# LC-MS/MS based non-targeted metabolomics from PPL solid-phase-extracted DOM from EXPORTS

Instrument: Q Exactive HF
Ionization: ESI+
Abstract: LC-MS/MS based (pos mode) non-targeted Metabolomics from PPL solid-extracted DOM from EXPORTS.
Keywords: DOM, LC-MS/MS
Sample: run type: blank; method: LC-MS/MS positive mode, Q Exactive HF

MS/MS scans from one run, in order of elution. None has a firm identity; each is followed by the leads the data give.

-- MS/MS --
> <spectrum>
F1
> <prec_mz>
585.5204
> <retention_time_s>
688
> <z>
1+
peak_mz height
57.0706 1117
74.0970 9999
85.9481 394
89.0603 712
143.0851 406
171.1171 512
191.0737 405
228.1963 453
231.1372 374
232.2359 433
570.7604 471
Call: Small ions: 171.1171 C13H15+, 89.0603 C4H9O2+, 74.0970 C4H12N+. Formula candidates: C34H69N2O5+ (score 0.47, explains 59%).

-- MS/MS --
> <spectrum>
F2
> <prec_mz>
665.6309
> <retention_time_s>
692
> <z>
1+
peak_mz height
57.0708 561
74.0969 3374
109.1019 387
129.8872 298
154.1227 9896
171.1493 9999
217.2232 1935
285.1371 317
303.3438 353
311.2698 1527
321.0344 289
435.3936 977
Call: Small ions: 171.1493 C9H19N2O+, 154.1227 C9H16NO+, 74.0969 C4H12N+. Formula candidates: C40H81N4O3+ (score 0.11, explains 72%).

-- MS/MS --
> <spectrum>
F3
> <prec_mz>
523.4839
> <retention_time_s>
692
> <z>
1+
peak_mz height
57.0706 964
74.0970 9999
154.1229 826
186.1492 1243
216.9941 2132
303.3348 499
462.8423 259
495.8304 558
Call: Formula candidates: C32H63N2O3+ (score 0.54, explains 54%). If right, neutral C32H62N2O3, [M+H]+. Under C32H63N2O3+: fragment formulas: 186.1492 C10H20NO2+, 154.1229 C9H16NO+, 74.0970 C4H12N+, 57.0706 C4H9+.

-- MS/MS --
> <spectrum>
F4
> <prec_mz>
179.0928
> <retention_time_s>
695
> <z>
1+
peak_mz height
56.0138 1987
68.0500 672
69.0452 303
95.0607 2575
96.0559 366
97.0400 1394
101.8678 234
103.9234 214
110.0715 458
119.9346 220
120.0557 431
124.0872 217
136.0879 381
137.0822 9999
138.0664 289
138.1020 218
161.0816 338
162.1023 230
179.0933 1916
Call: Likely formula C8H10N4O ([M+H]+, ion C8H11N4O+). Estimated probability 0.89.
Assigned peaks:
56.0138 C2H2NO+
68.0500 C4H6N+
95.0607 C5H7N2+
97.0400 C4H5N2O+
110.0715 C5H8N3+
120.0557 C6H6N3+
137.0822 C6H9N4+
179.0933 C8H11N4O+ (precursor)

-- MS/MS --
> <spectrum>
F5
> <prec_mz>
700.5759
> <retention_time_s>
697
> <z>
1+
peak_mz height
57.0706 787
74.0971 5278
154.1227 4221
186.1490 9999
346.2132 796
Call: Small ions: 154.1227 C9H16NO+, 74.0971 C4H12N+.

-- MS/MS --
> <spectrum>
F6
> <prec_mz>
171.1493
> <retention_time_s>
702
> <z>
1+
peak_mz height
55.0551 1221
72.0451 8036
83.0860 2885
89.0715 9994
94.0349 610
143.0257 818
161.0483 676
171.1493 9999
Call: Likely formula C9H18N2O ([M+H]+, ion C9H19N2O+). Estimated probability 0.90.
Assigned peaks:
55.0551 C4H7+
72.0451 C3H6NO+
83.0860 C6H11+
89.0715 C3H9N2O+
171.1493 C9H19N2O+ (precursor)
Possible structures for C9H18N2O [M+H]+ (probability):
3-Cyclohexyl-1,1-dimethylurea, CN(C)C(=O)NC1CCCCC1 (0.14)
not listed (0.86)

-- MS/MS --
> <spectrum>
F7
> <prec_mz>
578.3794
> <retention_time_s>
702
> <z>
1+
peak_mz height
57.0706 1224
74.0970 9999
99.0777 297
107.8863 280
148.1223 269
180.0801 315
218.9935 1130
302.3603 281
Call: Formula candidates: C27H58NNaO8P+ (score 0.53, explains 59%). If right, neutral C27H58NO8P, [M+Na]+. Under C27H58NNaO8P+: peaks explained: 74.0970 C4H12N+, 57.0706 C4H9+.

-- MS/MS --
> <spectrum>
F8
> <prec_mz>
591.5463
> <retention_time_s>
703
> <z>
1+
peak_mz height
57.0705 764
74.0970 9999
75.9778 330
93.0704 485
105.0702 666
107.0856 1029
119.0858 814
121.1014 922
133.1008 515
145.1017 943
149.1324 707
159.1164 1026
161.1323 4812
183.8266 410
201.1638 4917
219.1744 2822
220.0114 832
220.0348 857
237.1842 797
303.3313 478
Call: Small ions: 145.1017 C11H13+, 121.1014 C9H13+, 119.0858 C9H11+, 107.0856 C8H11+, 105.0702 C8H9+, 74.0970 C4H12N+, 57.0705 C4H9+.

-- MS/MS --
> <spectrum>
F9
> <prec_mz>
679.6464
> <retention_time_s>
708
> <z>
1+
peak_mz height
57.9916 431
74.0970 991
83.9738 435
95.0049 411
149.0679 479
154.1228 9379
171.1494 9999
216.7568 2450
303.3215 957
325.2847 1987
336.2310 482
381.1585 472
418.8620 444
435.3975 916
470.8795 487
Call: Small ions: 171.1494 C9H19N2O+, 154.1228 C9H16NO+, 74.0970 C4H12N+.

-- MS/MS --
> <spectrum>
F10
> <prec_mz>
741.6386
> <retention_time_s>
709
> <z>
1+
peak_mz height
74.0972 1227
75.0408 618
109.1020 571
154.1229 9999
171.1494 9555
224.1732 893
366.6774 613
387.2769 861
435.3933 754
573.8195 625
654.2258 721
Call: Small ions: 171.1494 C9H19N2O+, 154.1229 C9H16NO+, 109.1020 C8H13+.

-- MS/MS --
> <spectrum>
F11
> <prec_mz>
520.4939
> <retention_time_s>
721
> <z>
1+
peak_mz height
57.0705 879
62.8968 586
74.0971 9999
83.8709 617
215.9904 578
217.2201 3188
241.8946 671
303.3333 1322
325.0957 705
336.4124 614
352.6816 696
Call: Small ions: 74.0971 C4H12N+, 57.0705 C4H9+.

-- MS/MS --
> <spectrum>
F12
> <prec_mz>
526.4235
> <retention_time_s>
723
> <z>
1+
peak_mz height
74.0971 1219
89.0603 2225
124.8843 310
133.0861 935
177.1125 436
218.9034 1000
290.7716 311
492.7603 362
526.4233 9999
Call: Small ions: 133.0861 C6H13O3+, 89.0603 C4H9O2+, 74.0971 C4H12N+. Possible markers: 133.0861 (polyethylene glycol unit), 89.0603 (polyethylene glycol unit).

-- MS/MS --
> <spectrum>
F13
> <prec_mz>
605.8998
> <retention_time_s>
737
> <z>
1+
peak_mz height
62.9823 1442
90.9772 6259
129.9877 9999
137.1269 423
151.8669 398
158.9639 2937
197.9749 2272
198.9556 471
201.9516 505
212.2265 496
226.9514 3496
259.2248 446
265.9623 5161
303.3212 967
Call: Reads as inorganic or metal-containing ion. Estimated probability 0.80.

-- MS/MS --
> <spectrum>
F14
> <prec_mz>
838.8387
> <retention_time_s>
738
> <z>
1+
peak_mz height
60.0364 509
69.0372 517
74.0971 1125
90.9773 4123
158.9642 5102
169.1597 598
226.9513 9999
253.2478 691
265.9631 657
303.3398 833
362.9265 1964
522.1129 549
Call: Small ions: 169.1597 C11H21O+, 74.0971 C4H12N+.

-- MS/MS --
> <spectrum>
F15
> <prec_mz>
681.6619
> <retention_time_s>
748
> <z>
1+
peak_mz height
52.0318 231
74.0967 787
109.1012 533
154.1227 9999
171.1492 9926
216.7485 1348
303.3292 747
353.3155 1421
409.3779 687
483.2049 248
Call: Small ions: 154.1227 C9H16NO+, 109.1012 C8H13+, 74.0967 C4H12N+.

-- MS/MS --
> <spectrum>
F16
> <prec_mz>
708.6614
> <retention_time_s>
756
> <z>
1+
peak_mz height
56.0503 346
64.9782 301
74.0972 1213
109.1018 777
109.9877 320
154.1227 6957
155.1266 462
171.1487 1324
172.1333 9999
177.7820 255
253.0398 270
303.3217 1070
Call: Formula candidates: C43H86N3O4+ (score 0.51, explains 58%). Under C43H86N3O4+: fragments: 172.1333 C9H18NO2+, 154.1227 C9H16NO+, 109.1018 C8H13+, 74.0972 C4H12N+.
